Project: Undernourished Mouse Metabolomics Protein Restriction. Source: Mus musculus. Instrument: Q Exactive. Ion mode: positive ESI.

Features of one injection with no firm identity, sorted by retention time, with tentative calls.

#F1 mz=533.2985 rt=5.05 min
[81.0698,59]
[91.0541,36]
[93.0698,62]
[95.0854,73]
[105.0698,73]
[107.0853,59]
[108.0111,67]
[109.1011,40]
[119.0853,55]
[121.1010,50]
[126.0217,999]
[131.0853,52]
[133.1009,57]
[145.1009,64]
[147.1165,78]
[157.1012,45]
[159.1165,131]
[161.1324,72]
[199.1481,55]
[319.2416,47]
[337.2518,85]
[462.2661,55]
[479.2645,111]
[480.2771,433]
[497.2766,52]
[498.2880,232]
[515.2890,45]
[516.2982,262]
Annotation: C26H46NO8S+; most likely C26H45NO8S as [M+H]+. No structure assigned. What was isolated is the M+1 isotope of that ion. Estimated probability 0.71.

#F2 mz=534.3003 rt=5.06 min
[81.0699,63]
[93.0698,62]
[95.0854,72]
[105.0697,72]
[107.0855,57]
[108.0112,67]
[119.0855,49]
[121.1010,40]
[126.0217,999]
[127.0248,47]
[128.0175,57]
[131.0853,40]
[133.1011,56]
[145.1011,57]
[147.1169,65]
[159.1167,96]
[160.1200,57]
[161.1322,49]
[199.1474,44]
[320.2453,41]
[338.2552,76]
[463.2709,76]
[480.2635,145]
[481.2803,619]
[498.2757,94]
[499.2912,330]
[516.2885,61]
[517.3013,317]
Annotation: Best ion formula, uncertain: C26H46NO8S+. What was isolated is the M+2 isotope of that ion.

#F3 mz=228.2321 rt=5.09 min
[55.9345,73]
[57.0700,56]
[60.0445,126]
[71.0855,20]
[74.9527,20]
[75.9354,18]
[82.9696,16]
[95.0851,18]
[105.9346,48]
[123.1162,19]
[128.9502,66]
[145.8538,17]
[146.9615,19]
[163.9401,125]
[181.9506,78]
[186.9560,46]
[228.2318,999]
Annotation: [M+H]+ of C14H29NO; a weak lead is N-dodecylacetamide, CCCCCCCCCCCCNC(C)=O or something close to it.

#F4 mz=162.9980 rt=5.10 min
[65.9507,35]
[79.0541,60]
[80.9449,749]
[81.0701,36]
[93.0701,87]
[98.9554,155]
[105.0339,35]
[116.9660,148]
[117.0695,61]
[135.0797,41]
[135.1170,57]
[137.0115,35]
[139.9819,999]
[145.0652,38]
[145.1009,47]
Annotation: Likely inorganic or metal-containing ion. Estimated probability 0.80.

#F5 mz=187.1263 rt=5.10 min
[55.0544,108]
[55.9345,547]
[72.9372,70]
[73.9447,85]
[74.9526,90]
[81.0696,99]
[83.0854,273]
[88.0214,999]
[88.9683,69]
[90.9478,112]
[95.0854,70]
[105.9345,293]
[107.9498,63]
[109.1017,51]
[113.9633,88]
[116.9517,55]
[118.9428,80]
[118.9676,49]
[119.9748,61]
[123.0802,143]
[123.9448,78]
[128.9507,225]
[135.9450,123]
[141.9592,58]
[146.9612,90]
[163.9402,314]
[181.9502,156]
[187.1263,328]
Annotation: Likely inorganic or metal-containing ion. This scan alone may not settle the call. Estimated probability 0.78.

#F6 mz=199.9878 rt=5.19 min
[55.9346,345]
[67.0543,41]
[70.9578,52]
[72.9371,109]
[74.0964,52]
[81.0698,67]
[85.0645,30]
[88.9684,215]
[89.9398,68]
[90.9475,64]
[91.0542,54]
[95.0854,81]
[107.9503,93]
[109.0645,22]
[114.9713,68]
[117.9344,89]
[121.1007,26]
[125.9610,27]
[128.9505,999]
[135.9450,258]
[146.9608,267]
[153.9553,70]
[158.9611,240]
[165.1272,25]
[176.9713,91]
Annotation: Likely inorganic or metal-containing ion. Estimated probability 0.80.

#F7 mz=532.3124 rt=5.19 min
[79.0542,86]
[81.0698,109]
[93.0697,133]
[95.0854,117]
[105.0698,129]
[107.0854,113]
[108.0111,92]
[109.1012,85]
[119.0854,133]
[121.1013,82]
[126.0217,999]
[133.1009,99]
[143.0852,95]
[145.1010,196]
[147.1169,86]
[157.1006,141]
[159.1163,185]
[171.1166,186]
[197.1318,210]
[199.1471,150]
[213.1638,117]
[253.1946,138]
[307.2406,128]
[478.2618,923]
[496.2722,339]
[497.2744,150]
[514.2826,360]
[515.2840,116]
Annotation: C26H47N2O7S+; most likely C26H43NO7S as [M+NH4]+. No structure assigned. Class: Steroids and steroid derivatives. What was isolated is the M+1 isotope of that ion. Estimated probability 0.88.

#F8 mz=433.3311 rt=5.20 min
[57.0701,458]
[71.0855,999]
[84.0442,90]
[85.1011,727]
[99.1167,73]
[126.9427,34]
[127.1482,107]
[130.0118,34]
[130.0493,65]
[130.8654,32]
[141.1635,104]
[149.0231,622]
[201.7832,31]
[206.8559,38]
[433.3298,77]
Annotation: C27H45O4+; most likely C27H44O4 as [M+H]+. No structure assigned. Class: Benzene and substituted derivatives. Estimated probability 0.91.
Structure candidates for C27H44O4 [M+H]+, most likely first: CC(C)CCCCCCCOC(=O)c1ccccc1C(=O)OCCCCCCC(C)C (0.14) | 2-O-decyl 1-O-nonyl benzene-1,2-dicarboxylate, CCCCCCCCCCOC(=O)c1ccccc1C(=O)OCCCCCCCCC (0.09) | other (0.77)

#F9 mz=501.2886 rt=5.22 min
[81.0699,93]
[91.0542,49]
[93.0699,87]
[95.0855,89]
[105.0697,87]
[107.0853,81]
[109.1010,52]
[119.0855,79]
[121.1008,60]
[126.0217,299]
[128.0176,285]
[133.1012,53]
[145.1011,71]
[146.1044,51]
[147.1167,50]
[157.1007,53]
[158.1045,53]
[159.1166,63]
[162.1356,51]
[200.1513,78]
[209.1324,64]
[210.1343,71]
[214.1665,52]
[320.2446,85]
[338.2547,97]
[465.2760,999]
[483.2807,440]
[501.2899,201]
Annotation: Small ions: 159.1166 C12H15+, 145.1011 C11H13+, 119.0855 C9H11+, 107.0853 C8H11+, 105.0697 C8H9+, 95.0855 C7H11+, 93.0699 C7H9+, 81.0699 C6H9+. Formula: undetermined. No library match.

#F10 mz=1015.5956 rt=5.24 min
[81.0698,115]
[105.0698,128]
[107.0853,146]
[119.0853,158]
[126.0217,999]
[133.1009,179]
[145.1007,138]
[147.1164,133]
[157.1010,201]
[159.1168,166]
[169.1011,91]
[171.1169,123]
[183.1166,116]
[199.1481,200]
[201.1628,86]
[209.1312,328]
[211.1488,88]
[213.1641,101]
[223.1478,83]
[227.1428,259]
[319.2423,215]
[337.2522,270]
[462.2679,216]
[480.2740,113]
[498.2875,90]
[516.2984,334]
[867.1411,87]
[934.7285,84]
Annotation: Small ions: 159.1168 C12H15+, 157.1010 C12H13+, 147.1164 C11H15+, 145.1007 C11H13+, 133.1009 C10H13+, 119.0853 C9H11+, 107.0853 C8H11+, 105.0698 C8H9+. Formula: undetermined. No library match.

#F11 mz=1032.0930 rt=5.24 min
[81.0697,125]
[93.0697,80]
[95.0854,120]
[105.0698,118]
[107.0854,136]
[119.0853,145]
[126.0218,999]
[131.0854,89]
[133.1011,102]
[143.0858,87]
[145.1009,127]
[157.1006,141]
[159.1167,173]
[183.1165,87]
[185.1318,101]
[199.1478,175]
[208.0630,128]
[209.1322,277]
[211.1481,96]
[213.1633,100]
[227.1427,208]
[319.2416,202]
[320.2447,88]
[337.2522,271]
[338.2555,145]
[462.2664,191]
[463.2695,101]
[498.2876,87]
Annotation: Small ions: 159.1167 C12H15+, 157.1006 C12H13+, 145.1009 C11H13+, 119.0853 C9H11+, 107.0854 C8H11+, 105.0698 C8H9+, 95.0854 C7H11+, 81.0697 C6H9+. Formula: undetermined. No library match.

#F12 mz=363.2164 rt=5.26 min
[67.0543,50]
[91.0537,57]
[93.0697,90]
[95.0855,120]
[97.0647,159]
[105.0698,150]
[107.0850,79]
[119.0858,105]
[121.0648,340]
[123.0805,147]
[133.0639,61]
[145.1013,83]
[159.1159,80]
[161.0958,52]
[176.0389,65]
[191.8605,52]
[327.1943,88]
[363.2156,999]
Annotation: Mass differences fit 2 H2O to 327.1943. [M+H]+ of C21H30O5; probably Hydrocortisone, CC12CCC(=O)C=C1CCC1C2C(O)CC2(C)C1CCC2(O)C(=O)CO or a near isomer. Class: Steroids and steroid derivatives. Estimated probability 0.72.
Structure candidates for C21H30O5 [M+H]+, most likely first: Hydrocortisone, CC12CCC(=O)C=C1CCC1C2C(O)CC2(C)C1CCC2(O)C(=O)CO (0.31) | 18-hydroxycorticosterone, CC12CCC(=O)C=C1CCC1C2C(O)CC2(CO)C(C(=O)CO)CCC12 (0.11) | CC12CCC(=O)C=C1CCC1C2C(O)CC2(C)C(C(O)C(=O)O)CCC12 (0.09) | CC12CCC(=O)C=C1CCC(C1CCC(O)(C(=O)CO)C1(C)C)C2C=O (0.08) | CC1CC2C3CCC4=CC(=O)CCC4(C)C3C(O)CC2(C)C1(O)C(=O)O (0.07) | other (0.34)

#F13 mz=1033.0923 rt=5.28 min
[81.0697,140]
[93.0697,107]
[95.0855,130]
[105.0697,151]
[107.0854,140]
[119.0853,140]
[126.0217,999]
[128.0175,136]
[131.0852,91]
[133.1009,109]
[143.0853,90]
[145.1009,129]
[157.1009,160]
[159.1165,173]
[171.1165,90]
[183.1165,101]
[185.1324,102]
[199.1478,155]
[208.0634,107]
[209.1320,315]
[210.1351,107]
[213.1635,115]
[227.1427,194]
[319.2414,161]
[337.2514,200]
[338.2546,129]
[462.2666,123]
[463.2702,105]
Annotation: Small ions: 159.1165 C12H15+, 157.1009 C12H13+, 145.1009 C11H13+, 119.0853 C9H11+, 107.0854 C8H11+, 105.0697 C8H9+, 95.0855 C7H11+, 81.0697 C6H9+. Formula: undetermined. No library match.

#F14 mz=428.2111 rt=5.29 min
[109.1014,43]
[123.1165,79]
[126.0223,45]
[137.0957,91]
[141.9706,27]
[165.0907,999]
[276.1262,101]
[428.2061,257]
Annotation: C21H34NO6S+; most likely C21H33NO6S as [M+H]+. No structure assigned. Class: Benzopyrans. Estimated probability 0.82.
Structure candidates for C21H33NO6S [M+H]+, most likely first: Cc1c(C)c2c(c(C)c1O)CCC(C)(CCCC(C)C(=O)NCCS(=O)(=O)O)O2 (in silico) (0.18) | other (0.82)

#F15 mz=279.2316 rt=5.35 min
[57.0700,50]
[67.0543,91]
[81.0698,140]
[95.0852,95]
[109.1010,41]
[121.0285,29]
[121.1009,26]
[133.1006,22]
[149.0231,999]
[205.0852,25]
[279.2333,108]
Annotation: The ion is C18H31O2+. Some main peaks are unassigned, so the spectrum may be mixed.

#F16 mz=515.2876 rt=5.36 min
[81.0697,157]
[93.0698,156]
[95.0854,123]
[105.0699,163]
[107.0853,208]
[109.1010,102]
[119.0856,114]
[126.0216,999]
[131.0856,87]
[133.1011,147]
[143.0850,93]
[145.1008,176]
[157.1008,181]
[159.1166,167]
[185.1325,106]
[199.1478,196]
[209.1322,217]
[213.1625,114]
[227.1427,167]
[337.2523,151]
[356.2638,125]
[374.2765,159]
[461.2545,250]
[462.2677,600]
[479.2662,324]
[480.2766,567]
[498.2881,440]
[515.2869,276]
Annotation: Mass differences fit 2 H2O to 479.2662, 3 H2O to 461.2545. Small ions: 159.1166 C12H15+, 157.1008 C12H13+, 145.1008 C11H13+, 133.1011 C10H13+, 107.0853 C8H11+, 105.0699 C8H9+, 93.0698 C7H9+, 81.0697 C6H9+. Formula: undetermined. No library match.

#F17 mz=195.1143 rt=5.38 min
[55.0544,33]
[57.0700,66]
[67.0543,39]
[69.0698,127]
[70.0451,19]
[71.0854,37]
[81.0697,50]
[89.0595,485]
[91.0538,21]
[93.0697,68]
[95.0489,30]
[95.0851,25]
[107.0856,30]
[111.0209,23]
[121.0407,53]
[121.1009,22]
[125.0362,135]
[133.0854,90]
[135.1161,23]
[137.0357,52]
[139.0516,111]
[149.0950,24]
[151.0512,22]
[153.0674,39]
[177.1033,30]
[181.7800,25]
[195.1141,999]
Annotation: Mass differences fit C4H8 to 139.0516. The ion is C8H20O3P+. Class: Organic phosphonic acids and derivatives. Estimated probability 0.92.

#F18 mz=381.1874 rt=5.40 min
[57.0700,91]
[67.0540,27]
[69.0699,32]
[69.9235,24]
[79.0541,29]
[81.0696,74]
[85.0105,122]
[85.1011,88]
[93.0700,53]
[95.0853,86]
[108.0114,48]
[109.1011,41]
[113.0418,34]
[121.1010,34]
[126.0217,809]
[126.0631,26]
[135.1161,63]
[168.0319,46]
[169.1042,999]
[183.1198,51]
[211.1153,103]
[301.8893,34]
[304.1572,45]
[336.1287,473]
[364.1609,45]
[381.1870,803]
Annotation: Best ion formula, uncertain: C18H30NaO7+. Another ion of the same compound would help confirm this. Some main peaks are unassigned, so the spectrum may be mixed.

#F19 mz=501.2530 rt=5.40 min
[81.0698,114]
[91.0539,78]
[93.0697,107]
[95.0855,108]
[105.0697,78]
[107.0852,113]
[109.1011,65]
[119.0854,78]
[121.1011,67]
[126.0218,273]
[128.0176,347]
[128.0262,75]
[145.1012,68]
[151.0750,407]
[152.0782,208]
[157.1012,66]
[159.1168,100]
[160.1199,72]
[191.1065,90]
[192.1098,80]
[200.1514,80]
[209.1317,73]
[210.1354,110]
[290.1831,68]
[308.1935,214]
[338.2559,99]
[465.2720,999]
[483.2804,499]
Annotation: Best ion formula, uncertain: C24H38NO10+. What was isolated is the M+1 isotope of that ion.
